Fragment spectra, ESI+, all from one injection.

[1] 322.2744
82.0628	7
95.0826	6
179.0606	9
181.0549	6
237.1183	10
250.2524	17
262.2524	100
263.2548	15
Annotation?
Mass differences fit C2H4O2 to 262.2524. Candidate ion formulas, none certain: C20H36NO2+, score 0.39. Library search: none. Eluted at 393 s.

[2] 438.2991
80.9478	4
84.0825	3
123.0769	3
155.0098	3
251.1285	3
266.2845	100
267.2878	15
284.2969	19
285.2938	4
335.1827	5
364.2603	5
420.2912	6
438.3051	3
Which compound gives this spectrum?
Candidate ion formulas, none certain: C21H45NO6P+, score 0.78. If right, neutral C21H44NO6P, [M+H]+. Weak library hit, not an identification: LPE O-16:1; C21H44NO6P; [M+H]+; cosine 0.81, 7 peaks. Eluted at 398 s.

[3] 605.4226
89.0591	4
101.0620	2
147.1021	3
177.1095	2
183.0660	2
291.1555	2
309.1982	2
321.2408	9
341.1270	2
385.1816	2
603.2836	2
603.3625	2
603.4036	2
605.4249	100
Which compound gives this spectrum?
Best ion formula, uncertain: C30H62NaO10+. A better scan would help confirm this. Eluted at 435 s.

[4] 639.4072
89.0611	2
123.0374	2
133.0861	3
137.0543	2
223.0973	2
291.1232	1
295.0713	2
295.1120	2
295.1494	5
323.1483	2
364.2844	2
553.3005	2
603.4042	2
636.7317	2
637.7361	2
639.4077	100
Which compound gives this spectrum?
Best ion formula, uncertain: C33H60NaO10+. A better scan would help confirm this. Eluted at 423 s.

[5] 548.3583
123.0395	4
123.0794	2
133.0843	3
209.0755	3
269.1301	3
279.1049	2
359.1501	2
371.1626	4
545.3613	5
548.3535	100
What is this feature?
Best ion formula, uncertain: C24H55NO10P+. A better scan would help confirm this. Eluted at 410 s.

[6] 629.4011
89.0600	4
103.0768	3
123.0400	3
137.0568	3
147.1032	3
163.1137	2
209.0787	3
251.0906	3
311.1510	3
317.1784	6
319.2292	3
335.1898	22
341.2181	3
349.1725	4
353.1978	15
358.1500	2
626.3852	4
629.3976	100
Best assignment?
Best ion formula, uncertain: C35H58NaO8+. A better scan would help confirm this. Eluted at 391 s.

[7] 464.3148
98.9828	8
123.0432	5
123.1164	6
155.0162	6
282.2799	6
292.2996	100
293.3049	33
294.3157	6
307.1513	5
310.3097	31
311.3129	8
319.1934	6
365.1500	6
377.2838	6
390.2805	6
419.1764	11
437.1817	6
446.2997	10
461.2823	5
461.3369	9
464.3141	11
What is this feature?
Probably LPE O-18:2, C23H46NO6P, as [M+H]+. A better scan would help confirm this. Eluted at 406 s.

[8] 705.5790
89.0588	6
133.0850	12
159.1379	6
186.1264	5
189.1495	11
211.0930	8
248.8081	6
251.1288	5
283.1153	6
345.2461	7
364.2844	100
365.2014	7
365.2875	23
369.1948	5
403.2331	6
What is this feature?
Fragments with one fitting formula: 159.1379 C9H19O2+, 89.0588 C4H9O2+. Formula: undetermined. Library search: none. Eluted at 422 s.

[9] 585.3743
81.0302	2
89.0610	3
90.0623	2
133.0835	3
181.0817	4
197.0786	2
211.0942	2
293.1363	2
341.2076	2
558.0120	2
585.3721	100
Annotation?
Best ion formula, uncertain: C28H58O10P+. A better scan would help confirm this. Eluted at 394 s.

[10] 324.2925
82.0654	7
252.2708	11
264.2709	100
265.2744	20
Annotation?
Mass differences fit C2H4O2 to 264.2709. Fragments with one fitting formula: 82.0654 C5H8N+. Formula: undetermined. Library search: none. Eluted at 421 s.

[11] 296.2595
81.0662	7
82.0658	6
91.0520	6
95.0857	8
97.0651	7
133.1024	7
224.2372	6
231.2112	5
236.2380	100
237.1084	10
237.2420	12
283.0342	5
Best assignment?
Mass differences fit C2H4O2 to 236.2380. Fragments with one fitting formula: 97.0651 C6H9O+, 95.0857 C7H11+. Formula: undetermined. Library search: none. Eluted at 380 s.

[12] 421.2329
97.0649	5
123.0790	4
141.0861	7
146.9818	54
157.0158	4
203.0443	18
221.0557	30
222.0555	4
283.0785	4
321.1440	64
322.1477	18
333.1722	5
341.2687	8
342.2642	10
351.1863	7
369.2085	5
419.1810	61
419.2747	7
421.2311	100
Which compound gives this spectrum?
Composition C18H39NaO7P+; not identified further. A better scan would help confirm this. Eluted at 404 s.

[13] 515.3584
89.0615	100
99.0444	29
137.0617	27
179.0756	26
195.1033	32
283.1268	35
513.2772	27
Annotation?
Best ion formula, uncertain: C28H51O8+. Some main peaks are unassigned, so the spectrum may be mixed. Eluted at 417 s.

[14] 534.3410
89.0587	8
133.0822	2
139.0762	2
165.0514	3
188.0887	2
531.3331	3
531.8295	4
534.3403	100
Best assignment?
Best ion formula, uncertain: C28H49NNaO7+. Eluted at 380 s.

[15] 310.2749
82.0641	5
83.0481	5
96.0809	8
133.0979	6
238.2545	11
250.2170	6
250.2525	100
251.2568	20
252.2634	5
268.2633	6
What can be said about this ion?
Mass differences fit C2H4O2 to 250.2525. Fragment formulas: 268.2633 C17H34NO+, 250.2525 C17H32N+, 250.2170 C16H28NO+, 96.0809 C6H10N+, 83.0481 C5H7O+, 82.0641 C5H8N+. Probably Cer 19:1;O2, C19H37NO3, as [M+H-H2O]+. Eluted at 401 s.

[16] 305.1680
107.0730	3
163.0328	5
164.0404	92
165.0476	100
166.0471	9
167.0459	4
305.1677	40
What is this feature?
Candidate ion formulas, none certain: C17H25N2OS+, score 0.45. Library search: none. Eluted at 352 s.

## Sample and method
Sample origin: Ceratotherium simum simum
Instrument: maXis
Study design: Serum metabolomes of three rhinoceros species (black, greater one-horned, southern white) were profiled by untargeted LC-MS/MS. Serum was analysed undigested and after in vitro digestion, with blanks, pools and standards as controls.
Preparation in this study: Serum extracted with methanol; C18 reversed-phase UHPLC on Bruker maXis Q-TOF, positive mode LC-MS/MS.
Sample: extract: methanol; treatment: digested; material: serum
Title: SD Zoo - Rhino serum - 2020
